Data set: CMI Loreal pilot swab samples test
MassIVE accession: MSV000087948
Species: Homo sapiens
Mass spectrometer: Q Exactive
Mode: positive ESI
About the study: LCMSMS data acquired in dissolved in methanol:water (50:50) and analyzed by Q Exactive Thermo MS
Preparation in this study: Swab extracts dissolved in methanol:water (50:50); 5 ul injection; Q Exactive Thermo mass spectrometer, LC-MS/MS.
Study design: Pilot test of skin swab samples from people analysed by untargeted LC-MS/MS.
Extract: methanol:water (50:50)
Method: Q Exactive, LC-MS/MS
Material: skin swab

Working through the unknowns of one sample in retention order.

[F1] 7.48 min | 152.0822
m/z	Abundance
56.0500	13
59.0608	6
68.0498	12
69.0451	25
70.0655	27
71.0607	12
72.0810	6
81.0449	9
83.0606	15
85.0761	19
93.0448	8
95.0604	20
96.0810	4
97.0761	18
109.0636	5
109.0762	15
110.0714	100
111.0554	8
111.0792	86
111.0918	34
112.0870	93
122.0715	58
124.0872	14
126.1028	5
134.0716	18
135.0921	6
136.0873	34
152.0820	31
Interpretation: C7H10N3O+; most likely C7H9N3O as [M+H]+. No structure assigned. Estimated probability 0.80.
Peak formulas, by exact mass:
  152.0820 = C7H10N3O+ precursor
  134.0716 = C7H8N3+
  124.0872 = C6H10N3+
  122.0715 = C6H8N3+
  111.0554 = C5H7N2O+
  110.0714 = C5H8N3+
  109.0762 = C6H9N2+
  97.0761 = C5H9N2+
  96.0810 = C6H10N+
  95.0604 = C5H7N2+
  93.0448 = C5H5N2+
  85.0761 = C4H9N2+
  83.0606 = C4H7N2+
  81.0449 = C4H5N2+
  71.0607 = C3H7N2+
  70.0655 = C4H8N+
  69.0451 = C3H5N2+
  68.0498 = C4H6N+
  59.0608 = C2H7N2+
  56.0500 = C3H6N+

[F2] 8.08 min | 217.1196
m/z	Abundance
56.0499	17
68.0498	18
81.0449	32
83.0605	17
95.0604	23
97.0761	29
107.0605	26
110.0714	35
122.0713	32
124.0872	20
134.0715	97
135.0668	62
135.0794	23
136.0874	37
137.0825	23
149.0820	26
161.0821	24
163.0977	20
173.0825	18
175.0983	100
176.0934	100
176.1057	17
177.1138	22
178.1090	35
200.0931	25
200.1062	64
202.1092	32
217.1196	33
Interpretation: Tentative composition C10H13N6+. The call may need more than this one scan. Estimated probability 0.82.
Peak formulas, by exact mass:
  217.1196 = C10H13N6+ precursor
  200.0931 = C10H10N5+
  178.1090 = C8H12N5+
  176.1057 = C9H12N4+•
  176.0934 = C8H10N5+
  175.0983 = C9H11N4+
  173.0825 = C9H9N4+
  163.0977 = C8H11N4+
  161.0821 = C8H9N4+
  149.0820 = C7H9N4+
  137.0825 = C6H9N4+
  136.0874 = C7H10N3+
  135.0794 = C7H9N3+•
  135.0668 = C6H7N4+
  134.0715 = C7H8N3+
  124.0872 = C6H10N3+
  122.0713 = C6H8N3+
  110.0714 = C5H8N3+
  107.0605 = C6H7N2+
  97.0761 = C5H9N2+
  95.0604 = C5H7N2+
  83.0605 = C4H7N2+
  81.0449 = C4H5N2+
  68.0498 = C4H6N+
  56.0499 = C3H6N+

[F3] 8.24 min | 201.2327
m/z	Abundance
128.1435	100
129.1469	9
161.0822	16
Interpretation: C12H29N2+; most likely C12H28N2 as [M+H]+. No structure assigned. Class: Organonitrogen compounds. Estimated probability 0.80.
Chance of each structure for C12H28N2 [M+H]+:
  0.26 N,N,N',N'-tetraethylbutane-1,4-diamine, CCN(CC)CCCCN(CC)CC
  0.74 other
Peak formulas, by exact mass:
  128.1435 = C8H18N+

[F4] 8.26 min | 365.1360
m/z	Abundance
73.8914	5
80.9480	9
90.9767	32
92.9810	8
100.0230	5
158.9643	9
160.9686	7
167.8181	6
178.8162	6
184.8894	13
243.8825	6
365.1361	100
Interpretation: The ion is C20H22NaO5+. This ion alone may not settle the call.

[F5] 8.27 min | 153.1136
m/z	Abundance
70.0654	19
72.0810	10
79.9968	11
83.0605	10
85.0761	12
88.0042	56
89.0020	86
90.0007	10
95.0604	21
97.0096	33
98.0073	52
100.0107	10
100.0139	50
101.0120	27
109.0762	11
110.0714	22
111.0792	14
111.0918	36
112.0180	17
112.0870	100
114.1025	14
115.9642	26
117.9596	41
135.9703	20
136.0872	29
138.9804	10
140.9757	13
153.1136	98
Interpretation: Tentative composition C7H13N4+.

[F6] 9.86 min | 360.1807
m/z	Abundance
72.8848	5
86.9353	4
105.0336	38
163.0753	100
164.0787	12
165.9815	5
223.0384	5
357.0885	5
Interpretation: [M+NH4]+ of C20H22O5; probably Di(propylene glycol) dibenzoate, CC(COCC(C)OC(=O)c1ccccc1)OC(=O)c1ccccc1 or a near isomer. Class: Benzene and substituted derivatives. Estimated probability 0.82.
Chance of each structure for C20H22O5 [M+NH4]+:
  0.31 Di(propylene glycol) dibenzoate, CC(COCC(C)OC(=O)c1ccccc1)OC(=O)c1ccccc1
  0.14 2-(2-benzoyloxypropoxy)propyl benzoate, CC(COC(=O)c1ccccc1)OCC(C)OC(=O)c1ccccc1
  0.06 2-(1-benzoyloxypropan-2-yloxy)propyl benzoate, CC(COC(=O)c1ccccc1)OC(C)COC(=O)c1ccccc1
  0.04 3-(3-benzoyloxypropoxy)propyl benzoate, O=C(OCCCOCCCOC(=O)c1ccccc1)c1ccccc1
  0.45 other
Peak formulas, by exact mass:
  163.0753 = C10H11O2+
  105.0336 = C7H5O+
